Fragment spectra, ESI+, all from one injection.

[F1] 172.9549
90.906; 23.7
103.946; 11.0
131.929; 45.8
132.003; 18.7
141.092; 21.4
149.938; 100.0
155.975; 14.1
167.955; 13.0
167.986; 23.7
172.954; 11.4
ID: Reads as inorganic or metal-containing ion. Retention time: 114 s.

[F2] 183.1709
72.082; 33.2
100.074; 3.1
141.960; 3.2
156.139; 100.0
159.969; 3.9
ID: No formula scored well. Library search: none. Retention time: 192 s.

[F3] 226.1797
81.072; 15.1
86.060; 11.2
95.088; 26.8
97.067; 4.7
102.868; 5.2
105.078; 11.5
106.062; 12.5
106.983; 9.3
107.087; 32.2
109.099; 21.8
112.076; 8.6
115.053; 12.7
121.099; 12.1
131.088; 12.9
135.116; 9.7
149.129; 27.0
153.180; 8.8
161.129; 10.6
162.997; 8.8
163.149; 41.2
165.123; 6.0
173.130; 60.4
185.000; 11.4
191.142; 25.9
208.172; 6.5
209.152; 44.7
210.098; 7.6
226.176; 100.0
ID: Neutral losses: NH3 to 209.152, H2O + NH3 to 191.142, C3H9NO2 to 135.116. Small ions: 163.149 C12H19+, 112.076 C6H10NO+, 86.060 C4H8NO+. No formula scored well. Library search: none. Retention time: 225 s.

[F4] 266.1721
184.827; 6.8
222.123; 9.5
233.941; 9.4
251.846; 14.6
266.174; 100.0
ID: Ion formula C13H25NNaO3+; adduct and structure open. This ion alone may not settle the call. Retention time: 239 s.

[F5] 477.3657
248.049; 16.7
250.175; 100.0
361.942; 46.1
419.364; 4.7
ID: Ion formula C26H50N2NaO4+; adduct and structure open. This ion alone may not settle the call. Some main peaks are unassigned, so the spectrum may be mixed. Retention time: 261 s.

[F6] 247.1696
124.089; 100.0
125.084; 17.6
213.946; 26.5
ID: Ion formula probably C16H23O2+. This scan alone may not settle the call. Retention time: 261 s.

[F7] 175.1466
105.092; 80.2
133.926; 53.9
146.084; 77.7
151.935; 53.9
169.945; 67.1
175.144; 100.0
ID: Ion formula probably C13H19+. Possibly formed in the source. Retention time: 264 s.

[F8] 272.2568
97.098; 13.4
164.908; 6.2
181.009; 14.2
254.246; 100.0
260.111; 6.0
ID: Neutral losses: H2O to 254.246. Ranked ion formulas (unconfirmed): C16H34NO2+, score 0.81. If right, neutral C16H33NO2, [M+H]+. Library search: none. Retention time: 280 s.

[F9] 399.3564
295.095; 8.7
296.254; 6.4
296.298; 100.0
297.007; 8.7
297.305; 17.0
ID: Ion formula probably C23H47N2O3+. Some main peaks are unassigned, so the spectrum may be mixed. Retention time: 343 s.

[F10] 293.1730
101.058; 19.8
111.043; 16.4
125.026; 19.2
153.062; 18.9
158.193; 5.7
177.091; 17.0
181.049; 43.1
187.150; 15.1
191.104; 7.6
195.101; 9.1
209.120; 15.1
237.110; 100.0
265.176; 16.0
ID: Ion formula probably C17H25O4+. The call may need more than this one scan. Retention time: 360 s.
Peak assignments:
111.043 = C6H7O2+
177.091 = C11H13O2+
181.049 = C9H9O4+
195.101 = C11H15O3+ (loss of C6H10O)
237.110 = C13H17O4+ (loss of C4H8)

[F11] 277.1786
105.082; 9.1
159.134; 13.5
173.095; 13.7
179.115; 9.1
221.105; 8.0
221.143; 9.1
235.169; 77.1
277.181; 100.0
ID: Ion formula probably C17H25O3+. Retention time: 360 s.
Peak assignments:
173.095 = C12H13O+
235.169 = C15H23O2+ (loss of C2H2O)
277.181 = C17H25O3+ (precursor)

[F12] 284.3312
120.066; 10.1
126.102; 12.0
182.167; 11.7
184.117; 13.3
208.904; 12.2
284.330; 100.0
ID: Ion formula probably C19H42N+. Retention time: 393 s.

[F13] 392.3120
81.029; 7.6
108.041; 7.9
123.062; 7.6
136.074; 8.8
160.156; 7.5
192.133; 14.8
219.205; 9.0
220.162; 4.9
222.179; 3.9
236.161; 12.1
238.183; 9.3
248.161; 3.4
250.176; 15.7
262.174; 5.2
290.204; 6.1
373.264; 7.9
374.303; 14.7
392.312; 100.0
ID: Neutral losses: H2O to 374.303. Ranked ion formulas (unconfirmed): C19H42N3O5+, score 0.83. If right, neutral C19H41N3O5, [M+H]+. Under C19H42N3O5+: main product ions: 374.303 C19H40N3O4+, 262.174 C11H24N3O4+, 250.176 C10H24N3O4+, 236.161 C9H22N3O4+, 219.205 C11H27N2O2+, 192.133 C7H18N3O3+. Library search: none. Retention time: 409 s.

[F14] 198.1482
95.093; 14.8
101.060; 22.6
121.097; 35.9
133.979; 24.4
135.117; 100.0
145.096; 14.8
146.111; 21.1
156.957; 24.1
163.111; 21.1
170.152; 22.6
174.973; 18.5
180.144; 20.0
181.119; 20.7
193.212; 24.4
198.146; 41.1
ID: Ion formula C11H20NO2+; adduct and structure open. Retention time: 420 s.

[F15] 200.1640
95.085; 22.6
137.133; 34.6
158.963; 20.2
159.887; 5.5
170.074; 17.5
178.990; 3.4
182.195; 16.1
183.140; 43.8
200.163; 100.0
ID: Ion formula C11H22NO2+; adduct and structure open. Retention time: 426 s.

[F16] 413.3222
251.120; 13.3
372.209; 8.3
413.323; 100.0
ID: Ion formula probably C22H46NaO5+. This ion alone may not settle the call. Retention time: 438 s.

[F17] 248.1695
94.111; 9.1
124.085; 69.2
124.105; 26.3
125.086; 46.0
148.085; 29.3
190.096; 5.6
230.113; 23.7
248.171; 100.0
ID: Ion formula probably C12H19N6+. The selected precursor is its M+1 isotope peak. Retention time: 445 s.

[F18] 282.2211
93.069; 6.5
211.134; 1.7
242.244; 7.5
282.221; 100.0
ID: Ion formula probably C20H28N+. Retention time: 449 s.
Peak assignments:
93.069 = C7H9+
211.134 = C15H17N+•
282.221 = C20H28N+ (precursor)

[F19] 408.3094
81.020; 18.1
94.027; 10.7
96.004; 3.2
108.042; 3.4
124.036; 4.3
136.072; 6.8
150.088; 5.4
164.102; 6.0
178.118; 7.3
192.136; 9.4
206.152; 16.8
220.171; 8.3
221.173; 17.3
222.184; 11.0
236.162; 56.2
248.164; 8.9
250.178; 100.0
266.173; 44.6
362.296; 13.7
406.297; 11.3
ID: Ranked ion formulas (unconfirmed): C24H42NO4+, score 0.70. Under C24H42NO4+: main product ions: 266.173 C15H24NO3+, 250.178 C15H24NO2+, 248.164 C15H22NO2+, 236.162 C14H22NO2+, 222.184 C14H24NO+, 221.173 C11H25O4+, 206.152 C13H20NO+. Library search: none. Retention time: 451 s.

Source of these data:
Acquired on: Maxis II qTOF
Study design: 3D molecular cartography of a rosemary plant, mapping metabolite distribution across plant zones and organs (leaf, stem, flower). Samples were taken from numbered zones of one plant, with solvent blanks included.
Run type: blank
Method: Maxis II qTOF
Study: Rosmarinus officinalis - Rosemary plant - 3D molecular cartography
